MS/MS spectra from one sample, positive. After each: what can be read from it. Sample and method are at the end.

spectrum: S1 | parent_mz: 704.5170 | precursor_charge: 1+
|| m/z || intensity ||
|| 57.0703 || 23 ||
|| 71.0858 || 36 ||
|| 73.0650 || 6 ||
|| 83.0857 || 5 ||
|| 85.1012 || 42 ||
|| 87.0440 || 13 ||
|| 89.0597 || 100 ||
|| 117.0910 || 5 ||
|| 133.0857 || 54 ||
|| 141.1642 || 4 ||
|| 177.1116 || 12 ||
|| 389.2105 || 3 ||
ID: Tentatively CCCCCCCCCCOCCOCCOCCOCCOCCOCCOCCOCCOCCOCCOCCOCCO or a related isomer (C34H70O13, [M+NH4]+). Class: Organooxygen compounds. Eluted at 354 s.
Possible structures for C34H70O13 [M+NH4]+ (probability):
- CCCCCCCCCCOCCOCCOCCOCCOCCOCCOCCOCCOCCOCCOCCOCCO: 58%
- not listed: 42%
Peak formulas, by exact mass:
- 57.0703 C4H9+
- 71.0858 C5H11+
- 73.0650 C4H9O+
- 83.0857 C6H11+
- 85.1012 C6H13+
- 87.0440 C4H7O2+
- 89.0597 C4H9O2+
- 117.0910 C6H13O2+
- 133.0857 C6H13O3+
- 177.1116 C8H17O4+

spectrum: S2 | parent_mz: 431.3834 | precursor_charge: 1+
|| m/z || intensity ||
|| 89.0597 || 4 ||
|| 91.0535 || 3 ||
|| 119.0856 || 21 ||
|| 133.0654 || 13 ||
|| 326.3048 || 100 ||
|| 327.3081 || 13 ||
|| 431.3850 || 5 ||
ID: Candidate ion formulas, none certain: C24H51N2O4+ (score 0.77, explains 79%). If C24H51N2O4+: fragment formulas: 326.3048 C20H40NO2+, 133.0654 C9H9O+, 119.0856 C9H11+. Eluted at 355 s.

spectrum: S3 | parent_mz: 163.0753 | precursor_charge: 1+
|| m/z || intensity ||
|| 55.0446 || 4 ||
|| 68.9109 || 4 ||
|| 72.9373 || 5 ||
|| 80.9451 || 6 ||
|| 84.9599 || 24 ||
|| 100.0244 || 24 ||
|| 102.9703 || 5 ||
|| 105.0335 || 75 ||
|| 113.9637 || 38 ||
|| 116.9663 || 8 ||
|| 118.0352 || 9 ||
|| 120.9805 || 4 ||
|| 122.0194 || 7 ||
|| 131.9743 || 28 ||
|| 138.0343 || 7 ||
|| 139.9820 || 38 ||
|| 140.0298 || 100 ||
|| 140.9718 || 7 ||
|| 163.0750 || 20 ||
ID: Ion formula C10H11O2+; adduct and structure open. A better scan would help confirm this. Much of the strong signal is not assigned to this ion. Eluted at 361 s.

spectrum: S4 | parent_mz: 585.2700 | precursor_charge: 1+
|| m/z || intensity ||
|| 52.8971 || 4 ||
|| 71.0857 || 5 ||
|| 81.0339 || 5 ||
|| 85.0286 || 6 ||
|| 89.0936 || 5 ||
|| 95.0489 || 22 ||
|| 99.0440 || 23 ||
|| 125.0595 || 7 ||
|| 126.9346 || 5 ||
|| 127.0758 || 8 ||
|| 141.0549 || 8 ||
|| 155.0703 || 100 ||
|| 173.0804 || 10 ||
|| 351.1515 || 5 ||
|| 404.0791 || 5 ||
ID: Small ions: 155.0703 C8H11O3+, 141.0549 C7H9O3+, 127.0758 C7H11O2+, 125.0595 C7H9O2+, 99.0440 C5H7O2+, 95.0489 C6H7O+, 85.0286 C4H5O2+, 81.0339 C5H5O+. Candidate ion formulas, none certain: C32H41O10+ (score 0.43, explains 77%). Eluted at 363 s.

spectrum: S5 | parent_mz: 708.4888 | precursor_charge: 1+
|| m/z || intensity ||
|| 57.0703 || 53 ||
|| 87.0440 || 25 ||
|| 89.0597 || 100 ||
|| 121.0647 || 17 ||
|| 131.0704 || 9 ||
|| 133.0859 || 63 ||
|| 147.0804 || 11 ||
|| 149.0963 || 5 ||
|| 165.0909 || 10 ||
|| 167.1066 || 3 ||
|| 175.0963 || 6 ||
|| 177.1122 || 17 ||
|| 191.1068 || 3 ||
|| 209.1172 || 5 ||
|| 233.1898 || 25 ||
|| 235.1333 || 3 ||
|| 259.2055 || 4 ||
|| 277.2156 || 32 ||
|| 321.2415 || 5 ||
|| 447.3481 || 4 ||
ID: Likely Octoxynol-11, CC(C)(C)CC(C)(C)c1ccc(OCCOCCOCCOCCOCCOCCOCCOCCOCCOCCOCCO)cc1 (C36H66O12, [M+NH4]+). Eluted at 379 s.
Possible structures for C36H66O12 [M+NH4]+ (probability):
- Octoxynol-11, CC(C)(C)CC(C)(C)c1ccc(OCCOCCOCCOCCOCCOCCOCCOCCOCCOCCOCCO)cc1: 75%
- CCCCCCCCc1ccc(OCCOCCOCCOCCOCCOCCOCCOCCOCCOCCOCCO)cc1: 3%
- not listed: 22%
Peak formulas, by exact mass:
- 57.0703 C4H9+
- 87.0440 C4H7O2+
- 89.0597 C4H9O2+
- 121.0647 C8H9O+
- 131.0704 C6H11O3+
- 133.0859 C6H13O3+
- 147.0804 C10H11O+
- 149.0963 C10H13O+
- 165.0909 C10H13O2+
- 175.0963 C8H15O4+
- 177.1122 C8H17O4+
- 209.1172 C12H17O3+
- 233.1898 C16H25O+
- 277.2156 C18H29O2+
- 321.2415 C20H33O3+

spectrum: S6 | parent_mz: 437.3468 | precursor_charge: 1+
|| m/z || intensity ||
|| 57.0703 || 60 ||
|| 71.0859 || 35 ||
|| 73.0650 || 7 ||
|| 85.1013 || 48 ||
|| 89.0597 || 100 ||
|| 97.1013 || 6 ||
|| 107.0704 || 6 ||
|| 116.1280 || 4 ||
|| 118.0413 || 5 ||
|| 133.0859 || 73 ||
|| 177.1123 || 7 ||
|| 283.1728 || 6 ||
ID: Tentatively CCCCCCCCCCCOCCOCCOCCOCCOCCOCCO or a related isomer (C23H48O7, [M+H]+). Class: Organooxygen compounds. Eluted at 376 s.
Possible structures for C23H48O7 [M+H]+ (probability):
- CCCCCCCCCCCOCCOCCOCCOCCOCCOCCO: 60%
- not listed: 40%
Peak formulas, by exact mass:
- 57.0703 C4H9+
- 71.0859 C5H11+
- 73.0650 C4H9O+
- 85.1013 C6H13+
- 89.0597 C4H9O2+
- 97.1013 C7H13+
- 107.0704 C4H11O3+
- 133.0859 C6H13O3+
- 177.1123 C8H17O4+

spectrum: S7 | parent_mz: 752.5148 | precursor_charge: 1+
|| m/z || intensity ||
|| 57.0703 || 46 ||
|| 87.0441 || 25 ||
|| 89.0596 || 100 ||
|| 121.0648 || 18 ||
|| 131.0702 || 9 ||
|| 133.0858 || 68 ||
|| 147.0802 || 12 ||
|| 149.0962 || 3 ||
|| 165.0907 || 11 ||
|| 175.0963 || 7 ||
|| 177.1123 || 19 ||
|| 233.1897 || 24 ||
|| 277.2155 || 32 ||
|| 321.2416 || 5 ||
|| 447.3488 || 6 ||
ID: Likely CC(C)(C)CC(C)(C)c1ccc(OCCOCCOCCOCCOCCOCCOCCOCCOCCOCCOCCOCCO)cc1 (C38H70O13, [M+NH4]+). Eluted at 380 s.
Possible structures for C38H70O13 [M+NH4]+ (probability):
- CC(C)(C)CC(C)(C)c1ccc(OCCOCCOCCOCCOCCOCCOCCOCCOCCOCCOCCOCCO)cc1: 75%
- CCCCCCCCc1ccc(OCCOCCOCCOCCOCCOCCOCCOCCOCCOCCOCCOCCO)cc1: 4%
- not listed: 21%
Peak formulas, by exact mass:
- 57.0703 C4H9+
- 87.0441 C4H7O2+
- 89.0596 C4H9O2+
- 121.0648 C8H9O+
- 131.0702 C6H11O3+
- 133.0858 C6H13O3+
- 147.0802 C10H11O+
- 165.0907 C10H13O2+
- 175.0963 C8H15O4+
- 177.1123 C8H17O4+
- 233.1897 C16H25O+
- 277.2155 C18H29O2+
- 321.2416 C20H33O3+

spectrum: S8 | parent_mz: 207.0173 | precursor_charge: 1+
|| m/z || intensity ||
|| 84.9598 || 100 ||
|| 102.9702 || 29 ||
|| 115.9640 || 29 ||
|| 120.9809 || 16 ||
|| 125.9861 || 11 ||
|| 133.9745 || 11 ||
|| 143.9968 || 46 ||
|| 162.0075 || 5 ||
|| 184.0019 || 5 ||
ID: Likely inorganic or metal-containing ion. Eluted at 368 s.

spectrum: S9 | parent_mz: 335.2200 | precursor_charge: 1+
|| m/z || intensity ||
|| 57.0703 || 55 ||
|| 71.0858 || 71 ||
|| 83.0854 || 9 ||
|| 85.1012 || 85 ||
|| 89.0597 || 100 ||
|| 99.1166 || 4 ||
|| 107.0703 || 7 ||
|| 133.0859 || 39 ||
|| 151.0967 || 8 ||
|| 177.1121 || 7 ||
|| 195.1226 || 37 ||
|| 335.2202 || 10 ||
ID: Best ion formula, uncertain: C18H32NaO4+. Eluted at 353 s.
Peak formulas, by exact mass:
- 57.0703 C4H9+
- 71.0858 C5H11+
- 83.0854 C6H11+
- 85.1012 C6H13+
- 99.1166 C7H15+
- 107.0703 C4H11O3+
- 151.0967 C6H15O4+
- 335.2202 precursor

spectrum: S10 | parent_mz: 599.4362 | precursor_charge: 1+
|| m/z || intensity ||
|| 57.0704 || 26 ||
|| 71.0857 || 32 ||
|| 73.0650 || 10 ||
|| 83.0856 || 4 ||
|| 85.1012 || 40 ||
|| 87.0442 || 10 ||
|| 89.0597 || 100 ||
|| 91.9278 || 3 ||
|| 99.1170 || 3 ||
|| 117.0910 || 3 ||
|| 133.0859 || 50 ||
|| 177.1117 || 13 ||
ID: Tentatively CCCCCCCCCCOCCOCCOCCOCCOCCOCCOCCOCCOCCOCCO or a related isomer (C30H62O11, [M+H]+). Class: Organooxygen compounds. Eluted at 358 s.
Possible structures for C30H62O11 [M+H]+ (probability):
- CCCCCCCCCCOCCOCCOCCOCCOCCOCCOCCOCCOCCOCCO: 61%
- CCCCCCC(CCC)OCCOCCOCCOCCOCCOCCOCCOCCOCCOCCO: 3%
- not listed: 36%
Peak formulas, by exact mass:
- 57.0704 C4H9+
- 71.0857 C5H11+
- 73.0650 C4H9O+
- 83.0856 C6H11+
- 85.1012 C6H13+
- 87.0442 C4H7O2+
- 89.0597 C4H9O2+
- 133.0859 C6H13O3+
- 177.1117 C8H17O4+

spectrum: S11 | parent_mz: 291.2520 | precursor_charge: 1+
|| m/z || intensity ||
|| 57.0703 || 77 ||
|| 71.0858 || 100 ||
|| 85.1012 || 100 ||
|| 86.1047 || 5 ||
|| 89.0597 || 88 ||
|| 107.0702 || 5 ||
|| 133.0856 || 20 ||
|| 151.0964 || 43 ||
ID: Tentatively 2-[2-(2-decoxyethoxy)ethoxy]ethanol, CCCCCCCCCCOCCOCCOCCO or a related isomer (C16H34O4, [M+H]+). Eluted at 351 s.
Possible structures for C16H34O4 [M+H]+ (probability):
- 2-[2-(2-decoxyethoxy)ethoxy]ethanol, CCCCCCCCCCOCCOCCOCCO: 54%
- 2-[2-(2-decan-2-yloxyethoxy)ethoxy]ethanol, CCCCCCCCC(C)OCCOCCOCCO: 4%
- not listed: 42%
Peak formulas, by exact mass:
- 57.0703 C4H9+
- 71.0858 C5H11+
- 85.1012 C6H13+
- 107.0702 C4H11O3+
- 151.0964 C6H15O4+

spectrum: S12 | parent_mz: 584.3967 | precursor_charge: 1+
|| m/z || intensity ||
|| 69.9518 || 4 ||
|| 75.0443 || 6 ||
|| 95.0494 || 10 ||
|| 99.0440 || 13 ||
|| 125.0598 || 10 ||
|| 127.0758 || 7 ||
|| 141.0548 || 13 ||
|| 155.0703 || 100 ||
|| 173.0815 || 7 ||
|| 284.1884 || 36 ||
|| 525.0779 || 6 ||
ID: Small ions: 155.0703 C8H11O3+, 141.0548 C7H9O3+, 127.0758 C7H11O2+, 125.0598 C7H9O2+, 99.0440 C5H7O2+, 95.0494 C6H7O+, 75.0443 C3H7O2+. Eluted at 345 s.

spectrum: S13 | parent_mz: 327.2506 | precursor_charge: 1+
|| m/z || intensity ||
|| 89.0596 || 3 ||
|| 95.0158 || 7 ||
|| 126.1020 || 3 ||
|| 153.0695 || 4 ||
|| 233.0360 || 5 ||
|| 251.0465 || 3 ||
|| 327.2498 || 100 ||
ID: Ion formula C17H36NaO4+; adduct and structure open. Another ion of the same compound would help confirm this. Eluted at 369 s.

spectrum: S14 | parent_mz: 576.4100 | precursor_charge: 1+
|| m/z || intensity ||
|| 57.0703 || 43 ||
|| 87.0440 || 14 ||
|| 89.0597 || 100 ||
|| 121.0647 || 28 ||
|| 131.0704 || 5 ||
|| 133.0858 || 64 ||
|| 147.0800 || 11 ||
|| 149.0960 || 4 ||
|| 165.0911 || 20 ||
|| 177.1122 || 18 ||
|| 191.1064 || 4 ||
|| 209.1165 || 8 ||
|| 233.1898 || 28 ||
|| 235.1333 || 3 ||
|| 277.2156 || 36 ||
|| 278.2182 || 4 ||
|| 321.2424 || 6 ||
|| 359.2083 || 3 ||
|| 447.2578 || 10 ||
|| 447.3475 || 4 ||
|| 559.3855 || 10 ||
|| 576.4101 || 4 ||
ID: [M+NH4]+ of C30H54O9; best candidate, uncertain: Anapoe-X-114, CC(C)(C)CC(C)(C)c1ccc(OCCOCCOCCOCCOCCOCCOCCOCCO)cc1. Eluted at 381 s.
Possible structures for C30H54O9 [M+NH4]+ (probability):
- Anapoe-X-114, CC(C)(C)CC(C)(C)c1ccc(OCCOCCOCCOCCOCCOCCOCCOCCO)cc1: 54%
- CCCCCCCCc1ccc(OCCOCCOCCOCCOCCOCCOCCOCCO)cc1: 11%
- not listed: 35%
Peak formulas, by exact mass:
- 57.0703 C4H9+
- 87.0440 C4H7O2+
- 89.0597 C4H9O2+
- 121.0647 C8H9O+
- 131.0704 C6H11O3+
- 133.0858 C6H13O3+
- 147.0800 C10H11O+
- 165.0911 C10H13O2+
- 177.1122 C8H17O4+
- 209.1165 C12H17O3+
- 233.1898 C16H25O+
- 277.2156 C18H29O2+
- 447.2578 C22H39O9+
- 447.3475 C28H47O4+
- 559.3855 C30H55O9+ (loss of NH3)
- 576.4101 precursor

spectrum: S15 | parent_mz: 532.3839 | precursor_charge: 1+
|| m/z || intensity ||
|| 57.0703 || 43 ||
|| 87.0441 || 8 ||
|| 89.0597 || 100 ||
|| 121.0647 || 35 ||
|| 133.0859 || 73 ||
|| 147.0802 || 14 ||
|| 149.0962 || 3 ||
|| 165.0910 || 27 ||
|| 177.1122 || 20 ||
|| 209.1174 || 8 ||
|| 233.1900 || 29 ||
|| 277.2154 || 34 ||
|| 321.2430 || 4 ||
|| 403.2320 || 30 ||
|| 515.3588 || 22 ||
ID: Likely CC(C)(C)CC(C)(C)c1ccc(OCCOCCOCCOCCOCCOCCOCCO)cc1 (C28H50O8, [M+NH4]+). Eluted at 382 s.
Possible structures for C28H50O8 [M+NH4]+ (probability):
- CC(C)(C)CC(C)(C)c1ccc(OCCOCCOCCOCCOCCOCCOCCO)cc1: 77%
- not listed: 23%
Peak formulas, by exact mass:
- 57.0703 C4H9+
- 87.0441 C4H7O2+
- 121.0647 C8H9O+
- 147.0802 C10H11O+
- 165.0910 C10H13O2+
- 209.1174 C12H17O3+
- 233.1900 C16H25O+
- 277.2154 C18H29O2+
- 403.2320 C20H35O8+
- 515.3588 C28H51O8+ (loss of NH3)

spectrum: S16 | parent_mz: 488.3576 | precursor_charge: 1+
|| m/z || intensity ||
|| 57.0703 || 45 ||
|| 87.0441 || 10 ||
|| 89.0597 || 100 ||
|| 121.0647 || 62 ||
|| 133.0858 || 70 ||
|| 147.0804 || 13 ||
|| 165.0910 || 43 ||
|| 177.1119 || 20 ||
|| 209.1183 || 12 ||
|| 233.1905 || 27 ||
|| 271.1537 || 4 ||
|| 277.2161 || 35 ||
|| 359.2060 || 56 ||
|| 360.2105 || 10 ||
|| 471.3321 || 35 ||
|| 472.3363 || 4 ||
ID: Likely CC(C)(C)CC(C)(C)c1ccc(OCCOCCOCCOCCOCCOCCO)cc1 (C26H46O7, [M+NH4]+). Eluted at 382 s.
Possible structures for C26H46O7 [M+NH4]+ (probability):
- CC(C)(C)CC(C)(C)c1ccc(OCCOCCOCCOCCOCCOCCO)cc1: 78%
- not listed: 22%
Peak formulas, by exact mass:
- 57.0703 C4H9+
- 87.0441 C4H7O2+
- 121.0647 C8H9O+
- 147.0804 C10H11O+
- 165.0910 C10H13O2+
- 233.1905 C16H25O+
- 359.2060 C18H31O7+
- 471.3321 C26H47O7+ (loss of NH3)

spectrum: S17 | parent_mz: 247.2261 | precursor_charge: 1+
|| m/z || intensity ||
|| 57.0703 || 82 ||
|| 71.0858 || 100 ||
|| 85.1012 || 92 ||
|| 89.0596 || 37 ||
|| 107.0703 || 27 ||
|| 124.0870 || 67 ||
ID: Tentatively 2-(2-decoxyethoxy)ethanol, CCCCCCCCCCOCCOCCO or a related isomer (C14H30O3, [M+H]+). Eluted at 354 s.
Possible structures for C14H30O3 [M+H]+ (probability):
- 2-(2-decoxyethoxy)ethanol, CCCCCCCCCCOCCOCCO: 56%
- 2-[2-(8-methylnonoxy)ethoxy]ethanol, CC(C)CCCCCCCOCCOCCO: 7%
- 2-[2-(7-methylnonoxy)ethoxy]ethanol, CCC(C)CCCCCCOCCOCCO: 6%
- not listed: 31%
Peak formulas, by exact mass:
- 57.0703 C4H9+
- 71.0858 C5H11+
- 85.1012 C6H13+
- 107.0703 C4H11O3+

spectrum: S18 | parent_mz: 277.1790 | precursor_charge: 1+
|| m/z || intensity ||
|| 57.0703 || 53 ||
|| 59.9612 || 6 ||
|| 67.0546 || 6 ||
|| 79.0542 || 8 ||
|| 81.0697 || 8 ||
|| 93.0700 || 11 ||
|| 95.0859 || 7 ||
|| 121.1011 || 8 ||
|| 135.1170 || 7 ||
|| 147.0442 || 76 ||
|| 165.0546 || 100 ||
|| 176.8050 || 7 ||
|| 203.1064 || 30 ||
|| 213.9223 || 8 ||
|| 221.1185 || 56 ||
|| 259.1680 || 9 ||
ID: [M+H]+ of C17H24O3; best candidate, uncertain: 3,5-Di-tert-butyl-4-hydroxycinnamic acid, (E)-, CC(C)(C)c1cc(C=CC(=O)O)cc(C(C)(C)C)c1O. Eluted at 357 s.
Possible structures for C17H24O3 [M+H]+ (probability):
- 3,5-Di-tert-butyl-4-hydroxycinnamic acid, (E)-, CC(C)(C)c1cc(C=CC(=O)O)cc(C(C)(C)C)c1O: 70%
- 6,8-ditert-butyl-2-hydroxy-2,3-dihydrochromen-4-one, CC(C)(C)c1cc2c(c(C(C)(C)C)c1)OC(O)CC2=O: 4%
- not listed: 26%
Peak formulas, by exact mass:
- 57.0703 C4H9+
- 67.0546 C5H7+
- 79.0542 C6H7+
- 81.0697 C6H9+
- 93.0700 C7H9+
- 95.0859 C7H11+
- 121.1011 C9H13+
- 135.1170 C10H15+
- 147.0442 C9H7O2+
- 165.0546 C9H9O3+
- 203.1064 C13H15O2+ (loss of C4H10O)

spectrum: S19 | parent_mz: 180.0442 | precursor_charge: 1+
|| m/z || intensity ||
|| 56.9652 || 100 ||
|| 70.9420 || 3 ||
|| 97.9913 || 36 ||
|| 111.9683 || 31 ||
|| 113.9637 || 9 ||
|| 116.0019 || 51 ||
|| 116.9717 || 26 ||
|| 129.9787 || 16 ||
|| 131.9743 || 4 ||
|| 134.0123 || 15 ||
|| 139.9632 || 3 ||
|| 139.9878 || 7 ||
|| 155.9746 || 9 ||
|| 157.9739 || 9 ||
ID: Likely calcium adduct ion: CaC6H10N3O+. Eluted at 351 s.

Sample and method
Sample origin: Homo sapiens
Mass spectrometer: Q Exactive
Study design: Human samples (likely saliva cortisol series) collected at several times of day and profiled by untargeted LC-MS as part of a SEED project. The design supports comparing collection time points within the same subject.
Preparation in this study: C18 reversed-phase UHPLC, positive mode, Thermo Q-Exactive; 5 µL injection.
Run details: method: C18 reversed-phase, positive mode, Q Exactive; time: 16:00
Data set: SEED - - part 1 Jan 2018
